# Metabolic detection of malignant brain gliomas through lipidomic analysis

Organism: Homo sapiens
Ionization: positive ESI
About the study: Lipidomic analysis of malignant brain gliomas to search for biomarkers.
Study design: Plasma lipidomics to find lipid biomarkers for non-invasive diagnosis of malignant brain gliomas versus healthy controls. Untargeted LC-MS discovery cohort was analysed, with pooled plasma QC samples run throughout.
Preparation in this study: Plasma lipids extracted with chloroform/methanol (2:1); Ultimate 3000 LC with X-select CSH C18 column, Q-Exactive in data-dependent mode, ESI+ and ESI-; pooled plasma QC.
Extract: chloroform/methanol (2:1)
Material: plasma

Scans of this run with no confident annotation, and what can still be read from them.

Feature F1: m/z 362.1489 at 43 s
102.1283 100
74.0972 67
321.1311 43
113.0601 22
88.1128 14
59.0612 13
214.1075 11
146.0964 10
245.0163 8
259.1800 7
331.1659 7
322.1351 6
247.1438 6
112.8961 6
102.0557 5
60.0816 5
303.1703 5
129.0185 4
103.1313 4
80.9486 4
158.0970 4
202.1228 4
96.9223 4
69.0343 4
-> Low-mass fragments fit 146.0964 C10H12N+, 102.1283 C6H16N+, 102.0557 C4H8NO2+, 88.1128 C5H14N+, 74.0972 C4H12N+, 59.0612 C2H7N2+. No formula scored well. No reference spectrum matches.

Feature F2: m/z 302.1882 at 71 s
229.0989 100 C11H18O3P+ (loss of C4H11N)
173.0363 88 C7H10O3P+
285.1616 29 C15H26O3P+ (loss of NH3)
57.0707 13 C4H9+
230.1023 7
95.0498 6
174.0396 5
147.1169 4
286.1653 3
-> Likely formula C15H25O3P ([M+NH4]+, ion C15H29NO3P+). Likely class: Benzene and substituted derivatives.
Possible structures for C15H25O3P [M+NH4]+ (probability): (2,4-ditert-butylphenoxy)-methylphosphinic acid, CC(C)(C)c1ccc(OP(C)(=O)O)c(C(C)(C)C)c1 0.28; CC(C)(C)c1cc(OP(C)(=O)O)cc(C(C)(C)C)c1 (in silico) 0.03; none of these 0.69

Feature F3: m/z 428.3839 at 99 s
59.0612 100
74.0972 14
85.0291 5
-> Candidate ion formulas, none certain: C24H50N3O3+ 0.61. If right, neutral C24H49N3O3, [M+H]+. Assuming C24H50N3O3+: assigned ions: 85.0291 C4H5O2+, 74.0972 C4H12N+, 59.0612 C2H7N2+. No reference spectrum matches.

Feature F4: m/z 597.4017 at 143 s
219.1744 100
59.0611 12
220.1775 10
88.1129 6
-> Low-mass fragments fit 88.1129 C5H14N+, 59.0611 C2H7N2+. No formula scored well. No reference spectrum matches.

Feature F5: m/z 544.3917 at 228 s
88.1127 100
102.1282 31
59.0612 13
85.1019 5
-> Low-mass fragments fit 102.1282 C6H16N+, 88.1127 C5H14N+, 59.0612 C2H7N2+. No formula scored well. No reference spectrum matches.

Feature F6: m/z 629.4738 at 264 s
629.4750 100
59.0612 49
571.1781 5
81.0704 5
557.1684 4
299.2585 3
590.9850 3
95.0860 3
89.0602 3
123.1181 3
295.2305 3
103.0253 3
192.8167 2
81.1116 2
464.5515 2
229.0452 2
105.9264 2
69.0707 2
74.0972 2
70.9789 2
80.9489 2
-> Tentative composition C37H66NaO6+. This ion alone may not settle the call.

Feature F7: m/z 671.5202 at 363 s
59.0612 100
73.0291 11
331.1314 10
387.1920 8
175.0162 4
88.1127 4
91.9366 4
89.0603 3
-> Low-mass fragments fit 73.0291 C3H5O2+, 59.0612 C2H7N2+. No formula scored well. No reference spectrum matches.

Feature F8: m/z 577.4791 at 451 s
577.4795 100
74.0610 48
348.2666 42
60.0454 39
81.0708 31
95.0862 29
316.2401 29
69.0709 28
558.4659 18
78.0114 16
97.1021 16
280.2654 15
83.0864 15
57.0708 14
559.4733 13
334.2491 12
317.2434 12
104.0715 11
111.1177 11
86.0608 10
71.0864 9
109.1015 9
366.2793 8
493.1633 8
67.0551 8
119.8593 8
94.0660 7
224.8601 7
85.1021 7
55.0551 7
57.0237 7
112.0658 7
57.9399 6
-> Precursor loses H2O to 559.4733. Low-mass fragments fit 111.1177 C8H15+, 109.1015 C8H13+, 104.0715 C4H10NO2+, 97.1021 C7H13+, 95.0862 C7H11+, 94.0660 C6H8N+, 86.0608 C4H8NO+, 85.1021 C6H13+, 83.0864 C6H11+, 81.0708 C6H9+, 74.0610 C3H8NO+, 71.0864 C5H11+, 69.0709 C5H9+, 67.0551 C5H7+, 60.0454 C2H6NO+, 57.0708 C4H9+, 55.0551 C4H7+. Candidate ion formulas, none certain: C31H65N2O7+ 0.16. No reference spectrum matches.

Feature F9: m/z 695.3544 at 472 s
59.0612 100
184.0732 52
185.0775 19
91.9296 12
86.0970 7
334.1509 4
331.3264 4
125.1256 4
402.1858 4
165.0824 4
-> Low-mass fragments fit 86.0970 C5H12N+, 59.0612 C2H7N2+. No formula scored well. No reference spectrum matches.

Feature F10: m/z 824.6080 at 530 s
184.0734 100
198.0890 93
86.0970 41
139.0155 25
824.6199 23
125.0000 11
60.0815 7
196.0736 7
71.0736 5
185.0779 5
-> Tentative composition C47H85NO8P+. The selected precursor is its M+2 isotope peak.

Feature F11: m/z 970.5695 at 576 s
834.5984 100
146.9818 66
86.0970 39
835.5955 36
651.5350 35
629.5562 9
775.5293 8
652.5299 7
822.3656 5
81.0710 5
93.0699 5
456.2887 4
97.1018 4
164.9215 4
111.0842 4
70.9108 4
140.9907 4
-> Low-mass fragments fit 93.0699 C7H9+, 86.0970 C5H12N+, 81.0710 C6H9+. Commonly read as 86.0970 (leucine or isoleucine immonium), though other structures fit. No formula scored well. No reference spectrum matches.

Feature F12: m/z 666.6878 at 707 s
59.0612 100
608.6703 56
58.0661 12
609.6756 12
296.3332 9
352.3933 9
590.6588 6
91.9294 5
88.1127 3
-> Low-mass fragments fit 59.0612 C2H7N2+, 58.0661 C3H8N+. No formula scored well. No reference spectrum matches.

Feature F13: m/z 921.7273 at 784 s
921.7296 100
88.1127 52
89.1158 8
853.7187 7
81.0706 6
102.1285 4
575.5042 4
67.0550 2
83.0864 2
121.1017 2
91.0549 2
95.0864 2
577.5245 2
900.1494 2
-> Low-mass fragments fit 102.1285 C6H16N+, 88.1127 C5H14N+, 81.0706 C6H9+. No formula scored well. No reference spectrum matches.

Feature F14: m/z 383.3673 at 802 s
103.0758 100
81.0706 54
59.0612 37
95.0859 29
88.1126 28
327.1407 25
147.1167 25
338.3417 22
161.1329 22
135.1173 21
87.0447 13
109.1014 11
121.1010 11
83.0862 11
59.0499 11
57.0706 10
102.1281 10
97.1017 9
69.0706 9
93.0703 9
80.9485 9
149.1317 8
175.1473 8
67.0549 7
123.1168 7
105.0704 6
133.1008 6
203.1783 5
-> Ion formula C28H47+; adduct and structure open. This scan alone may not settle the call.

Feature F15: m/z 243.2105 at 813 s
243.2104 100 C18H27+ (precursor)
107.9671 44
113.0600 40
147.1172 26 C11H15+ (loss of C7H12)
161.1323 19 C12H17+ (loss of C6H10)
81.0705 17 C6H9+
90.9773 17
109.1015 14 C8H13+
135.1172 14 C10H15+
106.0654 13
107.0856 11 C8H11+
95.0859 11 C7H11+
121.1011 11 C9H13+
93.0704 10 C7H9+
133.1012 10 C10H13+
187.1479 9 C14H19+ (loss of C4H8)
119.0857 8 C9H11+
105.0703 8 C8H9+
69.0343 6
149.1317 4
67.0548 3 C5H7+
159.1158 3
226.1797 2
91.0547 2 C7H7+
163.1468 2
148.1199 2
-> Ion formula C18H27+; adduct and structure open.
Possible structures (probability): CC12CC=C3C4=C(CCCC4)CCC3C1CCC2 as [M+H]+ 0.26; CC12CCC3C4CCCC=C4CCC3C1CCC2O as [M+H-H2O]+ 0.07; none of these 0.67

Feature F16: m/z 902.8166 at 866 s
603.5328 100
95.0861 51 C7H11+
67.0550 48 C5H7+
81.0707 48 C6H9+
69.0706 33 C5H9+
602.5201 33 C38H68NO4+
604.5384 29
601.5197 26 C39H69O4+
109.1014 24 C8H13+
121.1016 12 C9H13+
90.9772 10
83.0862 10 C6H11+
605.5398 10
93.0706 10 C7H9+
97.1015 9 C7H13+
850.5510 8
82.9456 8
149.1331 8 C11H17+
135.1167 8 C10H15+
80.9488 7
117.0516 6
135.0031 6
71.0863 6 C5H11+
163.0497 6
-> Ion formula C57H108NO6+; adduct and structure open. Likely class: Glycerolipids.
